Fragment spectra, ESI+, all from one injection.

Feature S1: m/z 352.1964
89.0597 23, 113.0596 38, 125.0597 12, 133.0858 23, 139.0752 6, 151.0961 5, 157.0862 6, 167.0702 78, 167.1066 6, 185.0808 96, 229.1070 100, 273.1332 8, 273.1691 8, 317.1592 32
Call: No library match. Ranked ion formulas (unconfirmed): C15H30NO8+ 0.61. The first would be C15H26O8 as [M+NH4]+. If C15H30NO8+: fragment formulas: 317.1592 C15H25O7+, 273.1691 C14H25O5+, 273.1332 C13H21O6+, 185.0808 C9H13O4+, 167.1066 C10H15O2+, 167.0702 C9H11O3+, 157.0862 C8H13O3+, 151.0961 C6H15O4+, 139.0752 C8H11O2+, 133.0858 C6H13O3+, 125.0597 C7H9O2+, 113.0596 C6H9O2+, 89.0597 C4H9O2+. Mass differences fit H2O + NH3 to 317.1592. Retention 2.4 min.

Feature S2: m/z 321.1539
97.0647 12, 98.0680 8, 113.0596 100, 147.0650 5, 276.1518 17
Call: Tentative composition C14H25O8+. Retention 2.6 min.
Peak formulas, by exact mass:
  m/z 97.0647 C6H9O+
  m/z 113.0596 C6H9O2+
  m/z 147.0650 C6H11O4+

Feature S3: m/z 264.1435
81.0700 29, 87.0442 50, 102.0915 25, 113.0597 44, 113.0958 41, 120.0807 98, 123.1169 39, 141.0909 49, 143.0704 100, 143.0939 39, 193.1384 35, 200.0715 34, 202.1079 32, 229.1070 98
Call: Tentative composition C11H22NO6+. Retention 2.5 min.
Peak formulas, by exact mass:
  m/z 81.0700 C6H9+
  m/z 87.0442 C4H7O2+
  m/z 102.0915 C5H12NO+
  m/z 113.0597 C6H9O2+
  m/z 113.0958 C7H13O+
  m/z 120.0807 C8H10N+
  m/z 123.1169 C9H15+
  m/z 141.0909 C8H13O2+
  m/z 143.0704 C7H11O3+
  m/z 202.1079 C9H16NO4+ (loss of C2H6O2)
  m/z 229.1070 C11H17O5+ (loss of H2O + NH3)

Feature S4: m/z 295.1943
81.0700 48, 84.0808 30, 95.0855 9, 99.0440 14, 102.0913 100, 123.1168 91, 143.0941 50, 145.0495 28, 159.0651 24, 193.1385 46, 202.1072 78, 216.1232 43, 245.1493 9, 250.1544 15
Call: Tentative composition C13H28NO6+. What was isolated is the M+1 isotope of that ion. Retention 2.4 min.

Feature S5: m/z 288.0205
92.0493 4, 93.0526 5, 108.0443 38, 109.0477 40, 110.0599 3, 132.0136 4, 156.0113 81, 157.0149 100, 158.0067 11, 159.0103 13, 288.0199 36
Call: [M+H]+ of C10H10ClN3O3S, probably Cc1onc(NS(=O)(=O)c2ccc(N)cc2)c1Cl. Retention 2.3 min.
Chance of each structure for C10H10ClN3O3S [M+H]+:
  0.73 Cc1onc(NS(=O)(=O)c2ccc(N)cc2)c1Cl
  0.27 none of these
Peak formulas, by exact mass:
  m/z 92.0493 C6H6N+ from *c1ccc(N)cc1
  m/z 108.0443 C6H6NO+
  m/z 156.0113 C6H6NO2S+ from *S(=O)(=O)c1ccc(N)cc1
  m/z 159.0103 C6H7O3S+
  m/z 288.0199 C10H11ClN3O3S+ (precursor)

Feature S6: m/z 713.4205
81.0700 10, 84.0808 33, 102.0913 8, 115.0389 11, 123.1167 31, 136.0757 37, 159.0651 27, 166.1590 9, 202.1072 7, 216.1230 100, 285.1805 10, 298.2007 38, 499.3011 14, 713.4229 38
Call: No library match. Ranked ion formulas (unconfirmed): C36H61N2O12+ 0.35. Fragments with one fitting formula: 166.1590 C11H20N+, 159.0651 C7H11O4+, 136.0757 C8H10NO+, 123.1167 C9H15+, 115.0389 C5H7O3+, 102.0913 C5H12NO+, 84.0808 C5H10N+, 81.0700 C6H9+. Retention 2.5 min.

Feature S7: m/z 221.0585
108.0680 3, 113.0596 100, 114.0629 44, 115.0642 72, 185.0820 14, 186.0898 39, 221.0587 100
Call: The ion is C10H10ClN4+. This scan alone may not settle the call. Some main peaks are unassigned, so the spectrum may be mixed. Retention 2.3 min.

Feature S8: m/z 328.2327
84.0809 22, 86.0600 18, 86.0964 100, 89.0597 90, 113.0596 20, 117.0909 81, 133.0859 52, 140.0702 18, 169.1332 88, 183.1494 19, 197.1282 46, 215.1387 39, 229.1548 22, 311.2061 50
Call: Tentative composition C14H34NO7+. Likely class: Organooxygen compounds. This scan alone may not settle the call. Retention 2.2 min.
Peak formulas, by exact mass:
  m/z 89.0597 C4H9O2+
  m/z 113.0596 C6H9O2+
  m/z 117.0909 C6H13O2+
  m/z 133.0859 C6H13O3+
  m/z 311.2061 C14H31O7+ (loss of NH3)

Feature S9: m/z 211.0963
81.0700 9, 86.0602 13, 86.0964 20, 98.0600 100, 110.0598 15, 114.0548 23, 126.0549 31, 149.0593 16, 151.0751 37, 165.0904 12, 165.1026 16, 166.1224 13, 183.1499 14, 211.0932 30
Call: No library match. No formula scored well. Mass differences fit CH2O2 to 165.0904, C2H4O2 to 151.0751. Fragments with one fitting formula: 165.1026 C9H13N2O+, 86.0602 C4H8NO+, 81.0700 C6H9+. Retention 2.5 min.

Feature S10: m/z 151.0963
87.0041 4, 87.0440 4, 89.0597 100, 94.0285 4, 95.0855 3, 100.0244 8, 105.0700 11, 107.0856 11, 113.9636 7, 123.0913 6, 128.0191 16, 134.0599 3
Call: [M+H]+ of C6H14O4, probably Triethylene glycol, OCCOCCOCCO. Likely class: Organooxygen compounds. Retention 2.4 min.
Chance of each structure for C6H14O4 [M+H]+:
  0.78 Triethylene glycol, OCCOCCOCCO
  0.22 none of these
Peak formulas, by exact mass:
  m/z 87.0440 C4H7O2+ (loss of C2H8O2)
  m/z 89.0597 C4H9O2+ from *CCOCCO

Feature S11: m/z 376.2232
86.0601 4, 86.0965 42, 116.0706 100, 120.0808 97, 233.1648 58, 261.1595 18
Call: Tentatively Leu-Phe-Pro, CC(C)CC(N)C(=O)NC(Cc1ccccc1)C(=O)N1CCCC1C(=O)O or a related isomer (C20H29N3O4, [M+H]+). Likely class: Carboxylic acids and derivatives. Retention 2.2 min.
Chance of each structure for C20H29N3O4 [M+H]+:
  0.25 Leu-Phe-Pro, CC(C)CC(N)C(=O)NC(Cc1ccccc1)C(=O)N1CCCC1C(=O)O
  0.09 Ile-Phe-Pro, CCC(C)C(N)C(=O)NC(Cc1ccccc1)C(=O)N1CCCC1C(=O)O
  0.04 Phe-Leu-Pro, CC(C)CC(NC(=O)C(N)Cc1ccccc1)C(=O)N1CCCC1C(=O)O
  0.04 Phe-Ile-Pro, CCC(C)C(NC(=O)C(N)Cc1ccccc1)C(=O)N1CCCC1C(=O)O
  0.58 none of these
Peak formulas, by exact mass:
  m/z 86.0965 C5H12N+
  m/z 116.0706 C5H10NO2+
  m/z 120.0808 C8H10N+
  m/z 233.1648 C14H21N2O+
  m/z 261.1595 C15H21N2O2+

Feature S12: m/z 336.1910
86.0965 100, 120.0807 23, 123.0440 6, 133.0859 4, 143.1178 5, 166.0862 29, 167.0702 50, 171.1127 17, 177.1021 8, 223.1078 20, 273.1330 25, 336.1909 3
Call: Tentatively Ile-Gly-Phe, CCC(C)C(N)C(=O)NCC(=O)NC(Cc1ccccc1)C(=O)O or a related isomer (C17H25N3O4, [M+H]+). Likely class: Polypeptides. Retention 2.2 min.
Chance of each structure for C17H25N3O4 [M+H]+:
  0.57 Ile-Gly-Phe, CCC(C)C(N)C(=O)NCC(=O)NC(Cc1ccccc1)C(=O)O
  0.15 Leu-Gly-Phe, CC(C)CC(N)C(=O)NCC(=O)NC(Cc1ccccc1)C(=O)O
  0.28 none of these
Peak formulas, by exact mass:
  m/z 86.0965 C5H12N+
  m/z 120.0807 C8H10N+
  m/z 123.0440 C7H7O2+
  m/z 143.1178 C7H15N2O+
  m/z 166.0862 C9H12NO2+
  m/z 167.0702 C9H11O3+
  m/z 171.1127 C8H15N2O2+
  m/z 177.1021 C10H13N2O+
  m/z 223.1078 C11H15N2O3+
  m/z 336.1909 C17H26N3O4+ (precursor)

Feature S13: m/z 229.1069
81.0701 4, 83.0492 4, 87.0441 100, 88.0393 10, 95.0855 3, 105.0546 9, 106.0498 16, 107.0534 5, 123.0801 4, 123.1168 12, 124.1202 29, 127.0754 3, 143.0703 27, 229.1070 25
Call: Likely formula C11H16O5 ([M+H]+, ion C11H17O5+). This scan alone may not settle the call. Retention 2.4 min.
Peak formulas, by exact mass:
  m/z 81.0701 C6H9+
  m/z 83.0492 C5H7O+
  m/z 87.0441 C4H7O2+
  m/z 105.0546 C4H9O3+
  m/z 123.1168 C9H15+
  m/z 143.0703 C7H11O3+ (loss of C4H6O2)
  m/z 229.1070 C11H17O5+ (precursor)

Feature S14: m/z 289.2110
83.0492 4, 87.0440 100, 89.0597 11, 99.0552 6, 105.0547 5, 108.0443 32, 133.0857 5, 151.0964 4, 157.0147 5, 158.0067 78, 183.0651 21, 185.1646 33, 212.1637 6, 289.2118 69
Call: Likely formula C14H28N2O4 ([M+H]+, ion C14H29N2O4+). Retention 2.3 min.
Chance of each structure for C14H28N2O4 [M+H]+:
  0.16 CC(=O)OCCOC(=O)NCCCCCCCCCN (in silico)
  0.84 none of these
Peak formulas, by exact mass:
  m/z 83.0492 C5H7O+
  m/z 87.0440 C4H7O2+
  m/z 99.0552 C4H7N2O+
  m/z 105.0547 C4H9O3+
  m/z 108.0443 C6H6NO+
  m/z 151.0964 C6H15O4+
  m/z 185.1646 C10H21N2O+
  m/z 212.1637 C12H22NO2+ (loss of C2H7NO2)
  m/z 289.2118 C14H29N2O4+ (precursor)

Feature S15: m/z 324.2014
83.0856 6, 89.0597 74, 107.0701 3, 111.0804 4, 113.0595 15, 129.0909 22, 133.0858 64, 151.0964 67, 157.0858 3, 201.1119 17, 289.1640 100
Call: Tentative composition C14H30NO7+. Retention 2.6 min.
Peak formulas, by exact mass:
  m/z 83.0856 C6H11+
  m/z 89.0597 C4H9O2+
  m/z 111.0804 C7H11O+
  m/z 113.0595 C6H9O2+
  m/z 129.0909 C7H13O2+
  m/z 133.0858 C6H13O3+
  m/z 151.0964 C6H15O4+
  m/z 289.1640 C14H25O6+ (loss of H2O + NH3)

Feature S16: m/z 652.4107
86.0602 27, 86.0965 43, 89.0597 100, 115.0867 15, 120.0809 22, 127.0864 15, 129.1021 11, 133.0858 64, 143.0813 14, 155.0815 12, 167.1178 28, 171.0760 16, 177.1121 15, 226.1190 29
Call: Tentative composition C28H62NO15+. Retention 2.4 min.
Peak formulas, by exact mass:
  m/z 89.0597 C4H9O2+
  m/z 133.0858 C6H13O3+
  m/z 177.1121 C8H17O4+
  m/z 226.1190 C12H18O4+•

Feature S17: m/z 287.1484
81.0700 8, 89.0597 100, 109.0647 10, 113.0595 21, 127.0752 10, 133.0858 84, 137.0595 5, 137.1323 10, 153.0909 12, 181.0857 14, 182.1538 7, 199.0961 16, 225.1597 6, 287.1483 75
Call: Tentative composition C14H23O6+. This scan alone may not settle the call. Retention 2.6 min.
Peak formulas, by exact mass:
  m/z 81.0700 C6H9+
  m/z 89.0597 C4H9O2+
  m/z 109.0647 C7H9O+
  m/z 113.0595 C6H9O2+
  m/z 127.0752 C7H11O2+
  m/z 133.0858 C6H13O3+
  m/z 137.0595 C8H9O2+
  m/z 137.1323 C10H17+
  m/z 153.0909 C9H13O2+
  m/z 181.0857 C10H13O3+
  m/z 199.0961 C10H15O4+ (loss of C4H8O2)
  m/z 287.1483 C14H23O6+ (precursor)

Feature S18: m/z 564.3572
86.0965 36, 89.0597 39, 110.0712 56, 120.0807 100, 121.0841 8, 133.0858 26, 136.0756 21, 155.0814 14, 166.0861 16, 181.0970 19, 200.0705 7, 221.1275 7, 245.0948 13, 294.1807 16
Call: The ion is C24H54NO13+. This scan alone may not settle the call. Retention 2.3 min.
Peak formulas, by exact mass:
  m/z 89.0597 C4H9O2+
  m/z 133.0858 C6H13O3+
  m/z 166.0861 C9H12NO2+
  m/z 200.0705 C12H10NO2+

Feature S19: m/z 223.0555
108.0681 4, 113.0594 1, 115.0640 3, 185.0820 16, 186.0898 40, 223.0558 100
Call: Tentative composition C10H10ClN4+. What was isolated is the M+2 isotope of that ion. Retention 2.3 min.

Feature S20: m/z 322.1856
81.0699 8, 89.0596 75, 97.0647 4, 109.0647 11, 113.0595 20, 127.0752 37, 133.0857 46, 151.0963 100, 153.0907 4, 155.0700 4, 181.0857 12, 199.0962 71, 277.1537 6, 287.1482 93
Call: Likely formula C14H24O7 ([M+NH4]+, ion C14H28NO7+). Retention 2.6 min.
Peak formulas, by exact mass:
  m/z 81.0699 C6H9+
  m/z 89.0596 C4H9O2+
  m/z 97.0647 C6H9O+
  m/z 109.0647 C7H9O+
  m/z 113.0595 C6H9O2+
  m/z 127.0752 C7H11O2+
  m/z 133.0857 C6H13O3+
  m/z 151.0963 C6H15O4+
  m/z 153.0907 C9H13O2+
  m/z 155.0700 C8H11O3+
  m/z 287.1482 C14H23O6+ (loss of H2O + NH3)

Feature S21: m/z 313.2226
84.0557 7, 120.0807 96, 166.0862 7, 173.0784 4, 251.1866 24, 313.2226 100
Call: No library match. Ranked ion formulas (unconfirmed): C15H29N4O3+ 0.68. The first would be C15H28N4O3 as [M+H]+. If C15H29N4O3+: fragments: 251.1866 C13H23N4O+, 166.0862 C9H12NO2+, 120.0807 C8H10N+, 84.0557 C3H6N3+. Retention 2.2 min.

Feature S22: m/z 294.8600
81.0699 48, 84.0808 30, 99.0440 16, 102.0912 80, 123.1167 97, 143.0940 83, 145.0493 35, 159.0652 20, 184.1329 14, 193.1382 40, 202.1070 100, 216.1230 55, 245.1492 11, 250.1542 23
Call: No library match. No formula scored well. Fragments with one fitting formula: 84.0808 C5H10N+, 81.0699 C6H9+. Retention 2.3 min.

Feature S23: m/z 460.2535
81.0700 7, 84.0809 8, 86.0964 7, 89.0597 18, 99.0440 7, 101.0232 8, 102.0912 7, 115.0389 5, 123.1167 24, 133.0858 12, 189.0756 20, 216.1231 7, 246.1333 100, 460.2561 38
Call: Likely formula C22H37NO9 ([M+H]+, ion C22H38NO9+). This scan alone may not settle the call. Retention 2.1 min.
Chance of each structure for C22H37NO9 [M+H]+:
  0.15 COC(=O)CCC(=O)OC1CC(C)(C)N(CCOC(=O)CCC(=O)OCCO)C(C)(C)C1 (in silico)
  0.85 none of these
Peak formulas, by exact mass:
  m/z 81.0700 C6H9+
  m/z 84.0809 C5H10N+
  m/z 86.0964 C5H12N+
  m/z 89.0597 C4H9O2+
  m/z 99.0440 C5H7O2+
  m/z 101.0232 C4H5O3+
  m/z 102.0912 C5H12NO+
  m/z 115.0389 C5H7O3+
  m/z 123.1167 C9H15+
  m/z 133.0858 C6H13O3+
  m/z 189.0756 C8H13O5+
  m/z 216.1231 C10H18NO4+
  m/z 246.1333 C11H20NO5+
  m/z 460.2561 C22H38NO9+ (precursor)

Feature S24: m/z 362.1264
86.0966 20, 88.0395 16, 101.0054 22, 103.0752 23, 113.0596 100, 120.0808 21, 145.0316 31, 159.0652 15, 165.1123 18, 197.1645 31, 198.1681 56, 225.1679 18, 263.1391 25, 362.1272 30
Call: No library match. No formula scored well. Fragments with one fitting formula: 165.1123 C7H17O4+, 159.0652 C7H11O4+, 120.0808 C8H10N+, 113.0596 C6H9O2+, 103.0752 C5H11O2+, 88.0395 C3H6NO2+, 86.0966 C5H12N+. Retention 2.4 min.

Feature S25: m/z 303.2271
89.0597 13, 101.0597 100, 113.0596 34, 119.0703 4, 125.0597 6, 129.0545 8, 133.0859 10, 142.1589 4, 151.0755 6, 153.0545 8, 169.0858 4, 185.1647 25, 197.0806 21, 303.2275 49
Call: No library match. Ranked ion formulas (unconfirmed): C15H31N2O4+ 0.35. Fragments with one fitting formula: 133.0859 C6H13O3+, 129.0545 C6H9O3+, 113.0596 C6H9O2+, 101.0597 C5H9O2+, 89.0597 C4H9O2+. Retention 2.6 min.

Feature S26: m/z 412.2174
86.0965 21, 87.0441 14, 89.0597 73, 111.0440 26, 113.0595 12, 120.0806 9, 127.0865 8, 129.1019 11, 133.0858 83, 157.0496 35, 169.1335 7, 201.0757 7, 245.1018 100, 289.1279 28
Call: The ion is C17H34NO10+. Retention 2.2 min.
Peak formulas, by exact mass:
  m/z 87.0441 C4H7O2+
  m/z 89.0597 C4H9O2+
  m/z 111.0440 C6H7O2+
  m/z 113.0595 C6H9O2+
  m/z 133.0858 C6H13O3+
  m/z 157.0496 C7H9O4+
  m/z 201.0757 C9H13O5+

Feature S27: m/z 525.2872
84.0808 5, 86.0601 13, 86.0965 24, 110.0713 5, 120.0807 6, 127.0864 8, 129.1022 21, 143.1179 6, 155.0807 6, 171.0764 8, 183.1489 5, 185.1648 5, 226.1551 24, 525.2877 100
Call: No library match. No formula scored well. Fragments with one fitting formula: 171.0764 C7H11N2O3+, 143.1179 C7H15N2O+, 129.1022 C6H13N2O+, 127.0864 C6H11N2O+, 120.0807 C8H10N+, 110.0713 C5H8N3+, 86.0965 C5H12N+, 86.0601 C4H8NO+, 84.0808 C5H10N+. Retention 2.2 min.

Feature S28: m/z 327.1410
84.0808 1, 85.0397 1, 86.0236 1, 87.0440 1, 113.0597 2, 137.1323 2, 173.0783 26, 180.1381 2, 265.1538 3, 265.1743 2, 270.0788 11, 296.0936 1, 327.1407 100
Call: Likely formula C14H24O7 ([M+Na]+, ion C14H24NaO7+). This ion alone may not settle the call. Retention 2.6 min.
Peak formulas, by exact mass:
  m/z 113.0597 C6H9O2+
  m/z 137.1323 C10H17+
  m/z 173.0783 C6H14NaO4+
  m/z 327.1407 C14H24NaO7+ (precursor)

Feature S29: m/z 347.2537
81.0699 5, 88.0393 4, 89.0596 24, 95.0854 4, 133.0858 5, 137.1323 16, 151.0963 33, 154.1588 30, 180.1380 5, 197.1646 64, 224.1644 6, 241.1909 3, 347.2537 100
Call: Likely formula C17H34N2O5 ([M+H]+, ion C17H35N2O5+). This scan alone may not settle the call. Retention 2.1 min.
Peak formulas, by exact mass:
  m/z 81.0699 C6H9+
  m/z 88.0393 C3H6NO2+
  m/z 95.0854 C7H11+
  m/z 137.1323 C10H17+
  m/z 151.0963 C6H15O4+
  m/z 154.1588 C10H20N+
  m/z 180.1380 C11H18NO+
  m/z 197.1646 C11H21N2O+
  m/z 241.1909 C13H25N2O2+
  m/z 347.2537 C17H35N2O5+ (precursor)

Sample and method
Source: Homo sapiens
Mass spectrometer: Q Exactive
Study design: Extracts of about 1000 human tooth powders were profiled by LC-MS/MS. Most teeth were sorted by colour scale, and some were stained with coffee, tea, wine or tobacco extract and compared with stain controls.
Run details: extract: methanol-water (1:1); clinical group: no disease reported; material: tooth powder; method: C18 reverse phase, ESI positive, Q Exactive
Dataset: phase2 1000 teeth
